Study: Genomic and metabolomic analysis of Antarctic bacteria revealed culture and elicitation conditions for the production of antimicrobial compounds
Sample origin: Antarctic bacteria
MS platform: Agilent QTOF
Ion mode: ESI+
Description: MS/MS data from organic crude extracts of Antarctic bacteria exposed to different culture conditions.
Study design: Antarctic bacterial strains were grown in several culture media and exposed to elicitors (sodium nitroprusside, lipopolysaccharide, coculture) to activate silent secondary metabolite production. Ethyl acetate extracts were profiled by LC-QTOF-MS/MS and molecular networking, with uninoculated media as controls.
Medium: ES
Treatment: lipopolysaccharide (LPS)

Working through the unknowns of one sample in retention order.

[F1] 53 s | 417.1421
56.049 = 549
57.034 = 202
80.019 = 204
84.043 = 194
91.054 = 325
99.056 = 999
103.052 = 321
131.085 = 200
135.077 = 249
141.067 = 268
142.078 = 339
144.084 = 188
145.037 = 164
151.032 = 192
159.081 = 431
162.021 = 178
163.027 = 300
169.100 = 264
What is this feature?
Fragments with one fitting formula: 99.056 C4H7N2O+, 57.034 C3H5O+, 56.049 C3H6N+. No formula scored well. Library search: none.

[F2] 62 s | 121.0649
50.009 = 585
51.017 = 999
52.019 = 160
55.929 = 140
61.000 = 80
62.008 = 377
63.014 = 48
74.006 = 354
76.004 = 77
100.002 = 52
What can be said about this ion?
Best ion formula, uncertain: C8H9O+. May be an in-source fragment. Some main peaks are unassigned, so the spectrum may be mixed.

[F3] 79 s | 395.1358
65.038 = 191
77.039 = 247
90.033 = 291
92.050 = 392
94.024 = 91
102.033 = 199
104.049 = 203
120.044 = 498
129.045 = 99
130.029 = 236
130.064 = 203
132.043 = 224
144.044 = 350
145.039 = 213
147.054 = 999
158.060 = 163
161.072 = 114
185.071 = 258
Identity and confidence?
Fragments with one fitting formula: 77.039 C6H5+. No formula scored well. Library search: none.
